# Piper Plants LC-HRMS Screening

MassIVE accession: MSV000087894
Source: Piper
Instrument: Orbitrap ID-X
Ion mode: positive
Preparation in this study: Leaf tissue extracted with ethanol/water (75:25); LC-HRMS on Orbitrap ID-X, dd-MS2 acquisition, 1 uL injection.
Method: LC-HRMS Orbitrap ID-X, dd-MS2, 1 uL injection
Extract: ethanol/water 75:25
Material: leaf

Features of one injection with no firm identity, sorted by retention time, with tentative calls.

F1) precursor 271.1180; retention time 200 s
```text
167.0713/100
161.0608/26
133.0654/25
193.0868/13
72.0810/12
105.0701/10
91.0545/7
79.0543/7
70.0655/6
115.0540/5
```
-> Tentative composition C13H19O6+.

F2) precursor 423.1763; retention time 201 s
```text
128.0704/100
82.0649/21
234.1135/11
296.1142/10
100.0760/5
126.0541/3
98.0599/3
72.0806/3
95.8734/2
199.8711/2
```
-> Tentative formulas, best first: C20H27N2O8+ (76% of fragment height). If right, neutral C20H26N2O8, [M+H]+. Under C20H27N2O8+: main product ions: 128.0704 C6H10NO2+, 100.0760 C5H10NO+, 82.0649 C5H8N+. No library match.

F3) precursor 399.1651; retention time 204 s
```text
131.0489/100 <C9H7O+>
85.0281/22 <C4H5O2+>
163.0753/21 <C10H11O2+>
103.0537/16 <C8H7+>
148.0525/11 <C9H8O2+•>
209.0266/8
69.0331/7 <C4H5O+>
97.0285/6 <C5H5O2+>
81.0328/6 <C5H5O+>
144.9961/5
```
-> [M+H-H2O]+ of C19H28O10; a weak lead is COc1cc(C=CCO)ccc1OC(CO)COC1OC(CO)C(O)C(O)C1O or something close to it.
Ranked candidates for C19H28O10 [M+H-H2O]+: COc1cc(C=CCO)ccc1OC(CO)COC1OC(CO)C(O)C(O)C1O: 14%; COc1cc(C=CCOC(CO)COC2OC(CO)C(O)C(O)C2O)ccc1O: 4%; other: 82%

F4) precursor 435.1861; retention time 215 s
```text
109.1011/100 <C8H13+>
85.0283/17 <C4H5O2+>
123.1169/12 <C9H15+>
127.0389/8 <C6H7O3+>
69.0334/8 <C4H5O+>
109.0284/7 <C6H5O2+>
97.0282/6 <C5H5O2+>
133.1010/5 <C10H13+>
151.1124/5 <C10H15O+>
107.0856/5 <C8H11+>
```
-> Likely formula C19H30O11 ([M+H]+, ion C19H31O11+).

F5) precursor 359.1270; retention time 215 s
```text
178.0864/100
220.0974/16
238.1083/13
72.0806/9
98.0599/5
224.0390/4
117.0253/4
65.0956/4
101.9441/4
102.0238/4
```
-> By mass alone: 98.0599 C5H8NO+, 72.0806 C4H10N+. No confident formula. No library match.

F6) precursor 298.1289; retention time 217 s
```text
72.0806/100 <C4H10N+>
181.0494/80 <C9H9O4+>
209.0443/64 <C10H9O5+ loss of C4H11NO>
167.0337/27 <C8H7O4+>
137.0232/22 <C7H5O3+>
98.0598/19 <C5H8NO+>
206.0811/18 <C11H12NO3+ loss of C3H8O3>
248.0912/15 <C13H14NO4+ loss of CH6O2>
149.0232/14 <C8H5O3+>
139.0388/9 <C7H7O3+>
```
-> Tentative composition C14H20NO6+.

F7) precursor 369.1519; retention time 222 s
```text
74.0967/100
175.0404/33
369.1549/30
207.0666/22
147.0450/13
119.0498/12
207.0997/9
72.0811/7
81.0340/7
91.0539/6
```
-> By mass alone: 91.0539 C7H7+, 81.0340 C5H5O+, 74.0967 C4H12N+, 72.0811 C4H10N+. No confident formula. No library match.

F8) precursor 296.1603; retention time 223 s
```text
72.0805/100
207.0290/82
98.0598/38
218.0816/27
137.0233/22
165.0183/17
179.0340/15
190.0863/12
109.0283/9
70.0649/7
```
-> By mass alone: 109.0283 C6H5O2+, 98.0598 C5H8NO+, 72.0805 C4H10N+, 70.0649 C4H8N+. No confident formula. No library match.

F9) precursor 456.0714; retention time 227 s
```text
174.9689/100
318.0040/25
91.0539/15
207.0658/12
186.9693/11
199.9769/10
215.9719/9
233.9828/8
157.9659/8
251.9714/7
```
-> Reads as inorganic or metal-containing ion.

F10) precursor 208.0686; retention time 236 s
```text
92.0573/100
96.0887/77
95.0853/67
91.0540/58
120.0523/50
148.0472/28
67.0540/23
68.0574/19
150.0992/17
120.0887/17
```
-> Composition C11H11O4+; not identified further. The selected precursor is its M+1 isotope peak.

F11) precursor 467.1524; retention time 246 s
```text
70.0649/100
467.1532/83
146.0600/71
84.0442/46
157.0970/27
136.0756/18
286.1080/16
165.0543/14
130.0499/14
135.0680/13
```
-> By mass alone: 157.0970 C7H13N2O2+, 136.0756 C8H10NO+, 130.0499 C5H8NO3+, 84.0442 C4H6NO+, 70.0649 C4H8N+. Possible markers: 136.0756 (tyrosine immonium), 84.0442 (glutamate or glutamine fragment), 70.0649 (proline immonium). Tentative formulas, best first: C18H23N6O9+ (93% of fragment height). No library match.

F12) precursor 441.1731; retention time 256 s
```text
289.0556/100 <C11H13O9+>
245.0665/14
203.0535/12
289.0868/7
126.1357/6
192.9352/5
```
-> Tentative composition C19H30NaO10+. This ion alone may not settle the call.

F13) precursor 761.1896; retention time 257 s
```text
509.1057/100
479.0958/58 <C25H19O10+>
491.0936/32 <C24H20NaO10+>
257.0639/31
743.1790/31 <C33H36NaO18+ loss of H2O>
437.0815/28
663.1672/26
407.0758/26 <C22H15O8+>
497.1025/23 <C23H22NaO11+>
645.1511/23
```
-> Tentative composition C33H38NaO19+.

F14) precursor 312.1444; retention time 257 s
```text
72.0805/100 <C4H10N+>
195.0651/53 <C10H11O4+>
125.0595/52 <C7H9O2+>
194.1174/48 <C11H16NO2+>
134.0962/37 <C9H12N+>
222.1128/37 <C12H16NO3+ loss of C3H6O3>
98.0598/31 <C5H8NO+>
223.0601/31 <C11H11O5+ loss of C4H11NO>
151.0389/24 <C8H7O3+>
70.0648/23 <C4H8N+>
```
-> Likely formula C15H21NO6 ([M+H]+, ion C15H22NO6+).

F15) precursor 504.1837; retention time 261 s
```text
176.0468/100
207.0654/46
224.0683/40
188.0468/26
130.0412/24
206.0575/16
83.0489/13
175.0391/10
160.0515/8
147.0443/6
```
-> By mass alone: 83.0489 C5H7O+. Tentative formulas, best first: C29H30NO5S+ (97% of fragment height); C23H31NNaO10+ (97% of fragment height). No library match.
